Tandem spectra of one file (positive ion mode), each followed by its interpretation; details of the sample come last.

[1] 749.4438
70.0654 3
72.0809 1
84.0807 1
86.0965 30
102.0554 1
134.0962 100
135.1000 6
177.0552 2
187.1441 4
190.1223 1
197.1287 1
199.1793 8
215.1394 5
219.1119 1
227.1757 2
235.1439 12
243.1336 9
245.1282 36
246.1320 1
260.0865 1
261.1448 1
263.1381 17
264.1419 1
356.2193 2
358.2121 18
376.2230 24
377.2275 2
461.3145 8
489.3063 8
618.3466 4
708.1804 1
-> Likely formula C37H60N6O10 ([M+H]+, ion C37H61N6O10+). (p = 0.88). Retention time: 167 s.
Peak formulas, by exact mass: 376.2230: C20H30N3O4+; 358.2121: C20H28N3O3+; 263.1381: C14H19N2O3+; 245.1282: C14H17N2O2+; 243.1336: C11H19N2O4+; 235.1439: C13H19N2O2+; 215.1394: C10H19N2O3+; 134.0962: C9H12N+; 86.0965: C5H12N+

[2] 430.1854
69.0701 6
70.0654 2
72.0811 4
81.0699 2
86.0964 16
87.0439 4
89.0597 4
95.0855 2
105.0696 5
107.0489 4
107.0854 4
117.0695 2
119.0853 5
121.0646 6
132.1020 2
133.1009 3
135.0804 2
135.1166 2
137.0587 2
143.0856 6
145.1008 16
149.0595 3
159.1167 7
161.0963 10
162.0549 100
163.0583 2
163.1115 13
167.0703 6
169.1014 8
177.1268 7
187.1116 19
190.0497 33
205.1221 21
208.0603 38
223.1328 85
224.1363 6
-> Formula candidates: C23H28NO7+, score 0.70. Assuming C23H28NO7+: fragments: 223.1328 C13H19O3+, 208.0603 C10H10NO4+, 205.1221 C13H17O2+, 190.0497 C10H8NO3+, 187.1116 C13H15O+, 177.1268 C12H17O+, 169.1014 C13H13+, 167.0703 C9H11O3+, 163.1115 C11H15O+, 162.0549 C9H8NO2+, 161.0963 C11H13O+, 159.1167 C12H15+, 145.1008 C11H13+, 143.0856 C11H11+, 121.0646 C8H9O+, 119.0853 C9H11+, 107.0854 C8H11+, 107.0489 C7H7O+, 105.0696 C8H9+, 89.0597 C4H9O2+, 87.0439 C4H7O2+, 86.0964 C5H12N+, 72.0811 C4H10N+, 69.0701 C5H9+. Retention time: 161 s.

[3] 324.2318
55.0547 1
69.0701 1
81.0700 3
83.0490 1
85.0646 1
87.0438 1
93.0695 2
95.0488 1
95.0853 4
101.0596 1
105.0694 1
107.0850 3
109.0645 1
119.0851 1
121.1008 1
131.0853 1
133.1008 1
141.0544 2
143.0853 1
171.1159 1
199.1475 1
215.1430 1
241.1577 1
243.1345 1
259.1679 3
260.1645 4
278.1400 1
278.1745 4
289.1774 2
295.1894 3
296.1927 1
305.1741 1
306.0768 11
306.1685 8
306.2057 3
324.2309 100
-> Low-mass fragments fit 143.0853 C11H11+, 133.1008 C10H13+, 131.0853 C10H11+, 121.1008 C9H13+, 119.0851 C9H11+, 107.0850 C8H11+, 105.0694 C8H9+, 95.0853 C7H11+, 93.0695 C7H9+, 87.0438 C4H7O2+, 81.0700 C6H9+, 69.0701 C5H9+, 55.0547 C4H7+. Retention time: 163 s.

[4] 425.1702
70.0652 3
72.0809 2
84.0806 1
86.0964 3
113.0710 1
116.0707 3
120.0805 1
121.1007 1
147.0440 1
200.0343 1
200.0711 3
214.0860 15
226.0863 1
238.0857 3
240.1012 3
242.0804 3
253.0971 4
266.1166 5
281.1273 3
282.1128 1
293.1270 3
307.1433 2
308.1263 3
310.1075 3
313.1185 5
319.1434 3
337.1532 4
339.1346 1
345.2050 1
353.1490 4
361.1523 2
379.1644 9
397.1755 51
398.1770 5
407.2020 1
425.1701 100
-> Likely formula C23H24N2O6 ([M+H]+, ion C23H25N2O6+). (p = 0.82). Retention time: 162 s.
Peak formulas, by exact mass: 425.1701: C23H25N2O6+ (precursor); 397.1755: C22H25N2O5+ loss of CO; 379.1644: C22H23N2O4+ loss of CH2O2; 353.1490: C20H21N2O4+ loss of C3H4O2; 337.1532: C20H21N2O3+ loss of C3H4O3; 319.1434: C20H19N2O2+; 313.1185: C17H17N2O4+; 310.1075: C18H16NO4+; 308.1263: C19H18NO3+; 307.1433: C19H19N2O2+; 293.1270: C18H17N2O2+; 281.1273: C17H17N2O2+; 266.1166: C17H16NO2+; 253.0971: C15H13N2O2+; 242.0804: C14H12NO3+; 240.1012: C15H14NO2+; 238.0857: C15H12NO2+; 214.0860: C13H12NO2+; 200.0711: C12H10NO2+; 116.0707: C5H10NO2+; 86.0964: C5H12N+; 72.0809: C4H10N+; 70.0652: C4H8N+
Ranked candidates for C23H24N2O6 [M+H]+: 0.14 COC(=O)N1c2c(OC)cccc2C23C4C(=O)N5CCCC6(CCC12C(O)(C6)C4=O)C53 (in silico); 0.86 other

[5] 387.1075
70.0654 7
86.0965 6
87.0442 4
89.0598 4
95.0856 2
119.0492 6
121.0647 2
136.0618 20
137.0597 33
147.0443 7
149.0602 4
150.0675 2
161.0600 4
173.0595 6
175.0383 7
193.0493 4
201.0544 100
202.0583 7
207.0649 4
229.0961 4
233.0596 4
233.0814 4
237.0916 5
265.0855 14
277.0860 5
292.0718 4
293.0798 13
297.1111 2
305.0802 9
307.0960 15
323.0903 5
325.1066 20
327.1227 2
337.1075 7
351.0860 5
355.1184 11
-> [M+H]+ of C20H18O8; probably DCA-CC, COc1cc(C2Oc3c(OC)cc(C=CC(=O)O)cc3C2C(=O)O)ccc1O or a near isomer. (p = 0.74). Retention time: 163 s.
Peak formulas, by exact mass: 351.0860: C20H15O6+ loss of 2 H2O; 325.1066: C19H17O5+ loss of CH2O3; 323.0903: C19H15O5+ loss of CH2O2 + H2O; 307.0960: C19H15O4+ loss of CH4O4; 305.0802: C19H13O4+ loss of CH6O4; 293.0798: C18H13O4+ loss of C2H6O4; 277.0860: C18H13O3+; 265.0855: C17H13O3+; 237.0916: C16H13O2+; 201.0544: C12H9O3+; 175.0383: C10H7O3+; 173.0595: C11H9O2+; 161.0600: C10H9O2+; 147.0443: C9H7O2+; 137.0597: C8H9O2+; 119.0492: C8H7O+; 89.0598: C4H9O2+
Ranked candidates for C20H18O8 [M+H]+: 0.45 DCA-CC, COc1cc(C2Oc3c(OC)cc(C=CC(=O)O)cc3C2C(=O)O)ccc1O; 0.05 COc1cc(C2c3cc(O)c(OC)cc3C=C(C(=O)O)C2C(=O)O)ccc1O; 0.50 other

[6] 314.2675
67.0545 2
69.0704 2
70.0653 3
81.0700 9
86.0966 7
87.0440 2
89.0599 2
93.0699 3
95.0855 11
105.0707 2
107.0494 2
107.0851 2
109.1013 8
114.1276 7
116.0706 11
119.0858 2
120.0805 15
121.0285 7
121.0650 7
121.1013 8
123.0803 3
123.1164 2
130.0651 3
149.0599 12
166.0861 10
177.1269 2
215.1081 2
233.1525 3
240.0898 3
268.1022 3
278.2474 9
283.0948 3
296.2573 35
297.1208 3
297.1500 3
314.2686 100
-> Ion formula probably C18H36NO3+. (p = 0.65). Retention time: 166 s.
Peak formulas, by exact mass: 314.2686: C18H36NO3+ (precursor); 296.2573: C18H34NO2+ loss of H2O; 278.2474: C18H32NO+ loss of 2 H2O; 123.1164: C9H15+; 123.0803: C8H11O+; 121.1013: C9H13+; 121.0650: C8H9O+; 120.0805: C8H10N+; 119.0858: C9H11+; 116.0706: C5H10NO2+; 114.1276: C7H16N+; 109.1013: C8H13+; 107.0851: C8H11+; 107.0494: C7H7O+; 105.0707: C8H9+; 95.0855: C7H11+; 93.0699: C7H9+; 87.0440: C4H7O2+; 86.0966: C5H12N+; 81.0700: C6H9+; 70.0653: C4H8N+; 69.0704: C5H9+; 67.0545: C5H7+
Ranked candidates for C18H35NO3 [M+H]+: 0.06 Prosopinine, CCC(=O)CCCCCCCCCC1CCC(O)C(CO)N1; 0.03 CC1NC(CCCCCCCCCCCC(=O)O)CCC1O; 0.91 other

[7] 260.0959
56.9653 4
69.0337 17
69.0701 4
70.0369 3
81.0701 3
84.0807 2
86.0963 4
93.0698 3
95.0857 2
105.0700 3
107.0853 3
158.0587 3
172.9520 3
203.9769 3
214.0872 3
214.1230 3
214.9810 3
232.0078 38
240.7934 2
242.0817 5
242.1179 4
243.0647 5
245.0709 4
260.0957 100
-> Low-mass fragments fit 107.0853 C8H11+, 105.0700 C8H9+, 95.0857 C7H11+, 93.0698 C7H9+, 86.0963 C5H12N+, 84.0807 C5H10N+, 81.0701 C6H9+, 69.0701 C5H9+, 69.0337 C4H5O+. Retention time: 160 s.

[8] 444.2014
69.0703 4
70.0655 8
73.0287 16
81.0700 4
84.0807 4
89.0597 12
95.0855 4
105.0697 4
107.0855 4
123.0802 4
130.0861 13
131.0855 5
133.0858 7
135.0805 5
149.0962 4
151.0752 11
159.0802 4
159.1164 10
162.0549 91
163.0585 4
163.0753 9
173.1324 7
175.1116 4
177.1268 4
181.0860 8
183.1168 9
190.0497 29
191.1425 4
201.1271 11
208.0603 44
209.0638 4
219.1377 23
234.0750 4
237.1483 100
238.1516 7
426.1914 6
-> Ion formula probably C24H30NO7+. (p = 0.57). Retention time: 167 s.
Peak formulas, by exact mass: 426.1914: C24H28NO6+ loss of H2O; 237.1483: C14H21O3+; 219.1377: C14H19O2+; 208.0603: C10H10NO4+; 201.1271: C14H17O+; 190.0497: C10H8NO3+; 183.1168: C14H15+; 181.0860: C10H13O3+; 175.1116: C12H15O+; 173.1324: C13H17+; 163.0753: C10H11O2+; 162.0549: C9H8NO2+; 159.1164: C12H15+; 159.0802: C11H11O+; 151.0752: C9H11O2+; 135.0805: C9H11O+; 131.0855: C10H11+; 130.0861: C6H12NO2+; 123.0802: C8H11O+; 107.0855: C8H11+; 105.0697: C8H9+; 95.0855: C7H11+; 81.0700: C6H9+; 73.0287: C3H5O2+; 70.0655: C4H8N+; 69.0703: C5H9+
Ranked candidates for C24H29NO7 [M+H]+: 0.06 CC1CCCC=CCC=CC(OC(=O)C=CC=CC=CC(=O)NCC(=O)O)C=CC(=O)O1 (in silico); 0.05 Didymellamide A, CC1CCC2C(C=CC(C)C2C(=O)c2c(O)c(C3(O)CCC(=O)C4OC43)cn(O)c2=O)C1; 0.89 other

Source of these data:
Source given for the study: environmental samples
Mass spectrometer: Q Exactive
Preparation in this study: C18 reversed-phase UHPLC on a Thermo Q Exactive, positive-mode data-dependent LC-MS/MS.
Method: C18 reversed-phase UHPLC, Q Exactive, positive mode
Project: EMP 500 Metabolomics
Repository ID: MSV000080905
